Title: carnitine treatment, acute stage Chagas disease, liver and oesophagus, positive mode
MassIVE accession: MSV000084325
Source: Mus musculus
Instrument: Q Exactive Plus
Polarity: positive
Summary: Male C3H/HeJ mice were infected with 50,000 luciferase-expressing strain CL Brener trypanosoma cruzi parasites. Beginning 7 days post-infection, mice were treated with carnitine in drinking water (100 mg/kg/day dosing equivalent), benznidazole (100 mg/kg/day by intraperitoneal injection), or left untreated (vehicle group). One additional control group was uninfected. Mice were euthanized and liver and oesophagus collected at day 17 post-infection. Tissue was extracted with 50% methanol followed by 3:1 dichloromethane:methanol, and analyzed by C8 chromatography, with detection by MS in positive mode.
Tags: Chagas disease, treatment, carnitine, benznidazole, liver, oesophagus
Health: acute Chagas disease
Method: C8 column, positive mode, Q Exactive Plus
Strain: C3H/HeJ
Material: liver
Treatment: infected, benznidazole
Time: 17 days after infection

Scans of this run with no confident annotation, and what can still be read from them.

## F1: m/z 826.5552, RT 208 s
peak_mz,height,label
60.0814,6,C3H10N+
71.0735,4,
86.0968,32,C5H12N+
98.9844,4,
124.9998,23,
184.0731,100,
185.0767,8,
Annotation: Ion formula probably C43H82NNaO10P+. Another ion of the same compound would help confirm this. (p = 0.59)

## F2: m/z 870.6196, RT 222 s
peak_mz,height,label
71.0735,4,
86.0968,32,C5H12N+
98.9844,4,
104.1072,3,
124.9998,21,C2H6O4P+
184.0731,100,C5H15NO4P+
185.0767,8,
Annotation: Likely the lipid PC 40:4;O2 (C48H88NO10P, [M+H]+). (p = 0.88)

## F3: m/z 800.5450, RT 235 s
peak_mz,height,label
60.0814,7,C3H10N+
71.0735,3,
86.0968,33,C5H12N+
98.9844,3,
124.9998,24,C2H6O4P+
184.0732,100,C5H15NO4P+
185.0766,4,
Annotation: Ion C43H79NO10P+, likely [M+H]+ of C43H78NO10P; structure open. Likely class: Glycerophospholipids. (p = 0.76)

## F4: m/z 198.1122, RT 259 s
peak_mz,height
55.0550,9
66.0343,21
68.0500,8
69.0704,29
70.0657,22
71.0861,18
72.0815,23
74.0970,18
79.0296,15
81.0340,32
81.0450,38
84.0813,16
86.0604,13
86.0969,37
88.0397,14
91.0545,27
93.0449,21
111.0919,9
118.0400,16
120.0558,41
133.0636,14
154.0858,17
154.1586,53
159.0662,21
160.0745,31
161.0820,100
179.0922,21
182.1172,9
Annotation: Ion formula C10H16NO3+; adduct and structure open. Another ion of the same compound would help confirm this.

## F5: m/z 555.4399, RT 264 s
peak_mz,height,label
55.0548,7,C4H7+
57.0705,21,C4H9+
67.0548,5,C5H7+
69.0703,14,C5H9+
69.8778,27,
71.0861,15,C5H11+
81.0701,14,C6H9+
83.0493,7,C5H7O+
83.0859,6,C6H11+
95.0857,29,C7H11+
99.0443,4,C5H7O2+
105.0700,21,C8H9+
107.0857,8,C8H11+
109.0648,5,C7H9O+
109.1010,15,C8H13+
111.0441,17,C6H7O2+
119.0855,100,C9H11+
133.1012,27,C10H13+
145.1003,6,
151.0751,6,C9H11O2+
173.1321,6,C13H17+
175.1477,53,C13H19+
176.1511,8,
183.1158,4,
189.1635,28,C14H21+
281.1894,8,C20H25O+
299.2007,32,C20H27O2+
555.4371,43,C36H59O4+ precursor
Annotation: Ion formula probably C36H59O4+. (p = 0.65)

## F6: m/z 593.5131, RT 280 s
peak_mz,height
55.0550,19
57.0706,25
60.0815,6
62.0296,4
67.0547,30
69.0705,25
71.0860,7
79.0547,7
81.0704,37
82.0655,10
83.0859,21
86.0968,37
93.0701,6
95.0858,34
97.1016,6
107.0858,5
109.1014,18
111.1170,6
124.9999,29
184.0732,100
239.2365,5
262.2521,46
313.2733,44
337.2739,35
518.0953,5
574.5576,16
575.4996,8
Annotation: Small ions: 111.1170 C8H15+, 109.1014 C8H13+, 97.1016 C7H13+, 95.0858 C7H11+, 93.0701 C7H9+, 86.0968 C5H12N+, 83.0859 C6H11+, 82.0655 C5H8N+, 81.0704 C6H9+, 79.0547 C6H7+, 71.0860 C5H11+, 69.0705 C5H9+, 67.0547 C5H7+, 60.0815 C3H10N+, 57.0706 C4H9+, 55.0550 C4H7+.

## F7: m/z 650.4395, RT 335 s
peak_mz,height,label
55.0549,4,C4H7+
56.0502,3,
57.0705,5,C4H9+
60.0814,7,C3H10N+
67.0548,9,C5H7+
69.0705,4,C5H9+
71.0862,4,C5H11+
79.0547,6,C6H7+
81.0703,8,C6H9+
82.0656,15,C5H8N+
83.0859,3,
86.0968,31,C5H12N+
91.0546,7,C7H7+
93.0701,5,C7H9+
95.0859,6,C7H11+
96.0810,3,
98.9845,3,
109.1012,3,
124.9998,21,C2H6O4P+
184.0732,100,C5H15NO4P+
185.0766,5,
252.2682,4,C17H34N+
262.2524,4,
264.2679,62,C18H34N+
265.2715,15,
282.2787,7,C18H36NO+
630.6162,3,
650.4365,4,C33H65NO9P+ precursor
Annotation: A weak lead: PC 25:1;O, C33H65NO9P, [M]+. (p = 0.58)

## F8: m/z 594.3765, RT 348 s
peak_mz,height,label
60.0814,6,C3H10N+
70.0656,12,C4H8N+
71.0735,3,
84.0448,3,
84.0811,12,C5H10N+
86.0968,42,C5H12N+
98.9846,4,
104.1072,4,C5H14NO+
124.9998,22,C2H6O4P+
129.1021,7,
184.0731,100,C5H15NO4P+
185.0769,4,
594.3729,6,C29H57NO9P+ precursor
Annotation: Likely the lipid PC 21:1;O (C29H57NO9P, [M]+). (p = 0.82)
